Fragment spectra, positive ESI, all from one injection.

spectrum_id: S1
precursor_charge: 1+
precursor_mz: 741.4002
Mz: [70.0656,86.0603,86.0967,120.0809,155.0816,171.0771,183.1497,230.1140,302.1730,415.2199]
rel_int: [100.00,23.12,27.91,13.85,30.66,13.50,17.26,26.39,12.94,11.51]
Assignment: By mass alone: 155.0816 C7H11N2O2+, 120.0809 C8H10N+, 86.0967 C5H12N+, 86.0603 C4H8NO+, 70.0656 C4H8N+. Commonly read as 86.0967 (leucine or isoleucine immonium), 70.0656 (proline immonium), though other structures fit. Retention 4.9 min.

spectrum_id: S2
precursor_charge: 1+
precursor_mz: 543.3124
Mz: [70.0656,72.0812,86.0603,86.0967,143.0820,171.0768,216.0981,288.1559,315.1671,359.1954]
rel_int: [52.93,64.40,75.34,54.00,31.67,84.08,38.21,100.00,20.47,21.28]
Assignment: By mass alone: 171.0768 C7H11N2O3+, 86.0967 C5H12N+, 86.0603 C4H8NO+, 72.0812 C4H10N+, 70.0656 C4H8N+. Commonly read as 86.0967 (leucine or isoleucine immonium), 70.0656 (proline immonium), though other structures fit. Retention 3.9 min.

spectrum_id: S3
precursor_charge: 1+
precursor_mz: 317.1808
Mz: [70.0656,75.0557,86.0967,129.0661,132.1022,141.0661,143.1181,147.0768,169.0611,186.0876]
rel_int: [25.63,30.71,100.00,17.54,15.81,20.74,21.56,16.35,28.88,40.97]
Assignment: By mass alone: 169.0611 C7H9N2O3+, 143.1181 C7H15N2O+, 86.0967 C5H12N+, 75.0557 C2H7N2O+, 70.0656 C4H8N+. Commonly read as 86.0967 (leucine or isoleucine immonium), 70.0656 (proline immonium), though other structures fit. Retention 1.0 min.

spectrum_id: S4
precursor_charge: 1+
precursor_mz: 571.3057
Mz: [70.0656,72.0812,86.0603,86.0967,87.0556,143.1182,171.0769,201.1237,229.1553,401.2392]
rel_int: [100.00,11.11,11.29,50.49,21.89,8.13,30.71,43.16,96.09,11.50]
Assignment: Tentative formulas, best first: C28H47N2O8S+ (score 0.28, explains 94%). By mass alone: 171.0769 C7H11N2O3+, 87.0556 C3H7N2O+, 86.0967 C5H12N+, 86.0603 C4H8NO+, 70.0656 C4H8N+. Commonly read as 86.0967 (leucine or isoleucine immonium), 70.0656 (proline immonium), though other structures fit. Retention 4.7 min.

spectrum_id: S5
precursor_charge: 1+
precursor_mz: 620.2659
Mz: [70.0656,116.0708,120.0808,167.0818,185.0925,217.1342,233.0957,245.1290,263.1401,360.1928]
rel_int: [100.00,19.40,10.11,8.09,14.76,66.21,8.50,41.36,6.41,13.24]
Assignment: By mass alone: 167.0818 C8H11N2O2+, 120.0808 C8H10N+, 116.0708 C5H10NO2+, 70.0656 C4H8N+. Commonly read as 70.0656 (proline immonium), though other structures fit. Retention 5.4 min.

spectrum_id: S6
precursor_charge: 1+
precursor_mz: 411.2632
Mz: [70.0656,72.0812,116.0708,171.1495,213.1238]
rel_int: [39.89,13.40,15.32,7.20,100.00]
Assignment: [M+H]+ of C20H34N4O5; probably CC(C)C(N)C(=O)NC(C(=O)N1CCCC1C(=O)N1CCCC1C(=O)O)C(C)C or a near isomer. Likely class: Polypeptides. Retention 1.5 min.
Structure candidates for C20H34N4O5 [M+H]+, most likely first: CC(C)C(N)C(=O)NC(C(=O)N1CCCC1C(=O)N1CCCC1C(=O)O)C(C)C (0.76); something else (0.24)

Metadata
Acquired on: Q Exactive
Preparation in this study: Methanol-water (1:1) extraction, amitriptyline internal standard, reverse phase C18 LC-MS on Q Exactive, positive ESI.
Sample metadata: time: 24 h; run type: medium control; setting: anaerobic; medium: diluted BHI; extract: methanol-water (1:1); treatment: none (BHI only); method: C18 reverse phase, positive ESI, Q Exactive
Study: Bacteroides thetaiotaomicron
Tags: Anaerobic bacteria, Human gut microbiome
